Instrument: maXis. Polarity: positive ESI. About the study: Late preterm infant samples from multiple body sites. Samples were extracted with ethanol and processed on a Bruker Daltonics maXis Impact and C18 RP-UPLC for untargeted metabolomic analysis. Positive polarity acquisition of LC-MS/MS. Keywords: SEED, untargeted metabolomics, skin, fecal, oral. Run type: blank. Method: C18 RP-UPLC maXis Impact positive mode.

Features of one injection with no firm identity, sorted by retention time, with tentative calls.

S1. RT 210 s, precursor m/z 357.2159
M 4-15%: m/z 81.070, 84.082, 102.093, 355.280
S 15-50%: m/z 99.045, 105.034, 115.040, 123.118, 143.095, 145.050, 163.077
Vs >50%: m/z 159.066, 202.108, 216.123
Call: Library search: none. No confident formula. Low-mass fragments fit 123.118 C9H15+, 84.082 C5H10N+.

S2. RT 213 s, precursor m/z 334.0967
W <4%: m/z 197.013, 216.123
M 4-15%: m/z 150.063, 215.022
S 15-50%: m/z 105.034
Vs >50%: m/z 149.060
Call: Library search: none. No confident formula.

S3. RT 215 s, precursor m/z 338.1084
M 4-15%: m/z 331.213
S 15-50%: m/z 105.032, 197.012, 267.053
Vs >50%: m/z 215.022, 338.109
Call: Best ion formula, uncertain: C18H18NaO5+. What was isolated is the M+1 isotope of that ion.

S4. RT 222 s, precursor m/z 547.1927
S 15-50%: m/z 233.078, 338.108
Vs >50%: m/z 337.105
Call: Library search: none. Ranked ion formulas (unconfirmed): C26H31N2O11+ (95% of fragment height).

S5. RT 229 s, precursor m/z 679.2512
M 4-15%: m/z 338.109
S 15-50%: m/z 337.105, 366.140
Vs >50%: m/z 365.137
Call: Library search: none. Ranked ion formulas (unconfirmed): C40H39O10+ (96% of fragment height).

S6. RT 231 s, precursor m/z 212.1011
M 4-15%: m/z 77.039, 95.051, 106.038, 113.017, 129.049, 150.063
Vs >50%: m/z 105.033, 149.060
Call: [M+H]+ of C11H14O4; best candidate, uncertain: 2-(2-Hydroxyethoxy)ethyl benzoate, O=C(OCCOCCO)c1ccccc1. Class: Benzene and substituted derivatives. What was isolated is the M+1 isotope of that ion.

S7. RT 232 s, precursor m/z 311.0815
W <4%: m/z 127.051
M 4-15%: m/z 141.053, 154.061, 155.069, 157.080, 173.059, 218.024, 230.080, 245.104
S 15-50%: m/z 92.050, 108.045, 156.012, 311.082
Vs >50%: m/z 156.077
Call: [M+H]+ of C12H14N4O4S, probably Sulfadimethoxine, COc1cc(NS(=O)(=O)c2ccc(N)cc2)nc(OC)n1.
Annotated peaks: 311.082 precursor; 245.104 C12H13N4O2+ (loss of H2O2S); 218.024 C6H8N3O4S+ (piece *S(=O)(=O)Nc1cc(OC)nc(OC)n1); 156.077 C6H10N3O2+ (piece *Nc1cc(OC)nc(OC)n1); 156.012 C6H6NO2S+ (piece *S(=O)(=O)c1ccc(N)cc1); 154.061 C6H8N3O2+ (piece *Nc1cc(OC)nc(OC)n1); 108.045 C6H6NO+; 92.050 C6H6N+ (piece *c1ccc(N)cc1)
Chance of each structure for C12H14N4O4S [M+H]+: Sulfadimethoxine, COc1cc(NS(=O)(=O)c2ccc(N)cc2)nc(OC)n1 (79%); sulphamoprine, COc1cc(OC)nc(NS(=O)(=O)c2ccc(N)cc2)n1 (9%); Sulfadoxine, COc1ncnc(NS(=O)(=O)c2ccc(N)cc2)c1OC (5%); not listed (7%)

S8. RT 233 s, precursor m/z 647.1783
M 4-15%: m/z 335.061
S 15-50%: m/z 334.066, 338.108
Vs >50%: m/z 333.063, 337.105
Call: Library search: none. Ranked ion formulas (unconfirmed): C34H31O13+ (96% of fragment height).

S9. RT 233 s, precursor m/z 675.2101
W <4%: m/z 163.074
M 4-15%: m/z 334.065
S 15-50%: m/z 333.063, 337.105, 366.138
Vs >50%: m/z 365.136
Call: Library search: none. Ranked ion formulas (unconfirmed): C36H35O13+ (100% of fragment height).

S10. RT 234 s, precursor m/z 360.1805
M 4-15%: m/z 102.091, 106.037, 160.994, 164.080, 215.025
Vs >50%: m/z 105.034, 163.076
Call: [M+NH4]+ of C20H22O5; best candidate, uncertain: Di(propylene glycol) dibenzoate, CC(COCC(C)OC(=O)c1ccccc1)OC(=O)c1ccccc1. Class: Benzene and substituted derivatives.
Annotated peaks: 163.076 C10H11O2+ (loss of C10H15NO3); 105.034 C7H5O+
Chance of each structure for C20H22O5 [M+NH4]+: Di(propylene glycol) dibenzoate, CC(COCC(C)OC(=O)c1ccccc1)OC(=O)c1ccccc1 (62%); 2-(2-benzoyloxypropoxy)propyl benzoate, CC(COC(=O)c1ccccc1)OCC(C)OC(=O)c1ccccc1 (14%); 2-(1-benzoyloxypropan-2-yloxy)propyl benzoate, CC(COC(=O)c1ccccc1)OC(C)COC(=O)c1ccccc1 (6%); 3-(3-benzoyloxypropoxy)propyl benzoate, O=C(OCCCOCCCOC(=O)c1ccccc1)c1ccccc1 (4%); not listed (14%)

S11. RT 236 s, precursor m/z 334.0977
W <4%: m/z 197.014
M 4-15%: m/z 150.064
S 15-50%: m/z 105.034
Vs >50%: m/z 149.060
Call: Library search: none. No confident formula.

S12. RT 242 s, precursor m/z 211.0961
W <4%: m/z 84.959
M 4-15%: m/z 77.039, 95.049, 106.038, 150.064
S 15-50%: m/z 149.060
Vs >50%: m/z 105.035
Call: [M+H]+ of C11H14O4, probably 2-(2-Hydroxyethoxy)ethyl benzoate, O=C(OCCOCCO)c1ccccc1. Class: Benzene and substituted derivatives.
Annotated peaks: 149.060 C9H9O2+ (piece *CCOC(=O)c1ccccc1); 105.035 C7H5O+ benzoyl; 95.049 C6H7O+ (loss of C5H8O3); 77.039 C6H5+ phenyl
Chance of each structure for C11H14O4 [M+H]+: 2-(2-Hydroxyethoxy)ethyl benzoate, O=C(OCCOCCO)c1ccccc1 (74%); not listed (26%)

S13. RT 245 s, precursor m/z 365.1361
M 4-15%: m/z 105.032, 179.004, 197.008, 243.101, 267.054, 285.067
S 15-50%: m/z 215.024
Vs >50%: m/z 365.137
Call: Best ion formula, uncertain: C20H22NaO5+. This ion alone may not settle the call.

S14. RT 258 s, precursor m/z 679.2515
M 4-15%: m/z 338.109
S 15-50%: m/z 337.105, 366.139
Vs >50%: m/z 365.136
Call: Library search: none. Ranked ion formulas (unconfirmed): C40H39O10+ (100% of fragment height).

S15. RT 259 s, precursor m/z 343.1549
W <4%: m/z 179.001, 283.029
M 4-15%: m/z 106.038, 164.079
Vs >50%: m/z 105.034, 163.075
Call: [M+H]+ of C20H22O5; best candidate, uncertain: Di(propylene glycol) dibenzoate, CC(COCC(C)OC(=O)c1ccccc1)OC(=O)c1ccccc1. Class: Benzene and substituted derivatives.
Annotated peaks: 163.075 C10H11O2+ (loss of C10H12O3); 105.034 C7H5O+
Chance of each structure for C20H22O5 [M+H]+: Di(propylene glycol) dibenzoate, CC(COCC(C)OC(=O)c1ccccc1)OC(=O)c1ccccc1 (61%); 2-(2-benzoyloxypropoxy)propyl benzoate, CC(COC(=O)c1ccccc1)OCC(C)OC(=O)c1ccccc1 (11%); 3-(3-benzoyloxypropoxy)propyl benzoate, O=C(OCCCOCCCOC(=O)c1ccccc1)c1ccccc1 (10%); 2-(1-benzoyloxypropan-2-yloxy)propyl benzoate, CC(COC(=O)c1ccccc1)OC(C)COC(=O)c1ccccc1 (9%); not listed (9%)

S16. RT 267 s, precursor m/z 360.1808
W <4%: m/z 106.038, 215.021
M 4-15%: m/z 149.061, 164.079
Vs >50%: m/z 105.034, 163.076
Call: [M+NH4]+ of C20H22O5; best candidate, uncertain: Di(propylene glycol) dibenzoate, CC(COCC(C)OC(=O)c1ccccc1)OC(=O)c1ccccc1. Class: Benzene and substituted derivatives.
Annotated peaks: 163.076 C10H11O2+ (loss of C10H15NO3); 149.061 C9H9O2+; 105.034 C7H5O+
Chance of each structure for C20H22O5 [M+NH4]+: Di(propylene glycol) dibenzoate, CC(COCC(C)OC(=O)c1ccccc1)OC(=O)c1ccccc1 (63%); 2-(2-benzoyloxypropoxy)propyl benzoate, CC(COC(=O)c1ccccc1)OCC(C)OC(=O)c1ccccc1 (14%); 2-(1-benzoyloxypropan-2-yloxy)propyl benzoate, CC(COC(=O)c1ccccc1)OC(C)COC(=O)c1ccccc1 (6%); 3-(3-benzoyloxypropoxy)propyl benzoate, O=C(OCCCOCCCOC(=O)c1ccccc1)c1ccccc1 (4%); not listed (13%)

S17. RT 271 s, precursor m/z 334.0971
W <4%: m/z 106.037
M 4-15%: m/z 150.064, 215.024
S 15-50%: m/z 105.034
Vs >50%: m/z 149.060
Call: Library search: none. No confident formula.

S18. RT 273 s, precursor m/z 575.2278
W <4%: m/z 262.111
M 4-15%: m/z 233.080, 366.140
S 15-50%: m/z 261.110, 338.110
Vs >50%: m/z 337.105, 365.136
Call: Likely formula C31H36O9 ([M+Na]+, ion C31H36NaO9+).

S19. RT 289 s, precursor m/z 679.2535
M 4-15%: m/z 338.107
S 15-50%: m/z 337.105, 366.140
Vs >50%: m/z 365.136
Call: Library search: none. Ranked ion formulas (unconfirmed): C40H39O10+ (96% of fragment height).

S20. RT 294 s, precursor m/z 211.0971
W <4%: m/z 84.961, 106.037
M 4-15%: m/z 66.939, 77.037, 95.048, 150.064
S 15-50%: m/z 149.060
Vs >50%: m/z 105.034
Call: [M+H]+ of C11H14O4, probably 2-(2-Hydroxyethoxy)ethyl benzoate, O=C(OCCOCCO)c1ccccc1. Class: Benzene and substituted derivatives.
Annotated peaks: 149.060 C9H9O2+ (piece *CCOC(=O)c1ccccc1); 105.034 C7H5O+ benzoyl; 95.048 C6H7O+ (loss of C5H8O3); 77.037 C6H5+ phenyl
Chance of each structure for C11H14O4 [M+H]+: 2-(2-Hydroxyethoxy)ethyl benzoate, O=C(OCCOCCO)c1ccccc1 (75%); not listed (25%)

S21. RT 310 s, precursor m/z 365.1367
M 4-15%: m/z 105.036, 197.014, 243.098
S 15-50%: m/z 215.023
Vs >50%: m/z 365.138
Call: Best ion formula, uncertain: C20H22NaO5+. This scan alone may not settle the call.

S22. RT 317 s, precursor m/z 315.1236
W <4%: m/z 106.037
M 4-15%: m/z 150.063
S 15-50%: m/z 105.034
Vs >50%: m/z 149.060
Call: [M+H]+ of C18H18O5; best candidate, uncertain: Diethylene glycol dibenzoate, O=C(OCCOCCOC(=O)c1ccccc1)c1ccccc1.
Annotated peaks: 149.060 C9H9O2+ (loss of C9H10O3); 105.034 C7H5O+
Chance of each structure for C18H18O5 [M+H]+: Diethylene glycol dibenzoate, O=C(OCCOCCOC(=O)c1ccccc1)c1ccccc1 (56%); not listed (44%)

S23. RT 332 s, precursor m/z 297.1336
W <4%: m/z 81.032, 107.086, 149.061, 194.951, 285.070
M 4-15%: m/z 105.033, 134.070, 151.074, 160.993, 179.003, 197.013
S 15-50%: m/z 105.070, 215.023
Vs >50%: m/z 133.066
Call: Best ion formula, uncertain: C15H21O6+.
Annotated peaks: 151.074 C9H11O2+ (loss of C6H10O4); 133.066 C9H9O+ (loss of C6H12O5); 105.070 C8H9+ (loss of C7H12O6); 105.033 C7H5O+ (loss of C8H16O5)

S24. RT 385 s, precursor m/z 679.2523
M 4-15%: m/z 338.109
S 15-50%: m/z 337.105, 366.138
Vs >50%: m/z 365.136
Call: [2M+Na]+ of C19H20O5; best candidate, uncertain: 2-(2-benzoyloxyethoxy)ethyl 4-methylbenzoate, Cc1ccc(C(=O)OCCOCCOC(=O)c2ccccc2)cc1. Class: Benzene and substituted derivatives. This ion alone may not settle the call.

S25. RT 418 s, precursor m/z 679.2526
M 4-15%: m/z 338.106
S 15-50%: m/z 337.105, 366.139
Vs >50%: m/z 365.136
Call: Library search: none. Ranked ion formulas (unconfirmed): C40H39O10+ (96% of fragment height).

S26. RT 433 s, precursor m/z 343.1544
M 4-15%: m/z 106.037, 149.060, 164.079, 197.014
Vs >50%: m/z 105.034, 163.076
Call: [M+H]+ of C20H22O5; best candidate, uncertain: Di(propylene glycol) dibenzoate, CC(COCC(C)OC(=O)c1ccccc1)OC(=O)c1ccccc1.
Annotated peaks: 163.076 C10H11O2+ (loss of C10H12O3); 149.060 C9H9O2+ (loss of C11H14O3); 105.034 C7H5O+
Chance of each structure for C20H22O5 [M+H]+: Di(propylene glycol) dibenzoate, CC(COCC(C)OC(=O)c1ccccc1)OC(=O)c1ccccc1 (60%); 2-(2-benzoyloxypropoxy)propyl benzoate, CC(COC(=O)c1ccccc1)OCC(C)OC(=O)c1ccccc1 (11%); 3-(3-benzoyloxypropoxy)propyl benzoate, O=C(OCCCOCCCOC(=O)c1ccccc1)c1ccccc1 (10%); 2-(1-benzoyloxypropan-2-yloxy)propyl benzoate, CC(COC(=O)c1ccccc1)OC(C)COC(=O)c1ccccc1 (9%); not listed (10%)

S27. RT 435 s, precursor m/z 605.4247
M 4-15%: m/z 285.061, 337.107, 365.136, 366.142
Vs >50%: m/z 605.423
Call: Best ion formula, uncertain: C32H61O10+. This ion alone may not settle the call.

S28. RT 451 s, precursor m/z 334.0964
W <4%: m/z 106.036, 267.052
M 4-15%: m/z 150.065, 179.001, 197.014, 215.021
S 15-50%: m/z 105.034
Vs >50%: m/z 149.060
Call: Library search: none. Ranked ion formulas (unconfirmed): C16H17ClN3O3+ (100% of fragment height).

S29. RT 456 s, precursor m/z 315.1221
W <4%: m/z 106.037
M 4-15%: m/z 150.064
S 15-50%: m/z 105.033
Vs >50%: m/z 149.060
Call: [M+H]+ of C18H18O5, probably Diethylene glycol dibenzoate, O=C(OCCOCCOC(=O)c1ccccc1)c1ccccc1. This scan alone may not settle the call.
Annotated peaks: 149.060 C9H9O2+ (piece *CCOC(=O)c1ccccc1); 105.033 C7H5O+ benzoyl
Chance of each structure for C18H18O5 [M+H]+: Diethylene glycol dibenzoate, O=C(OCCOCCOC(=O)c1ccccc1)c1ccccc1 (83%); not listed (17%)
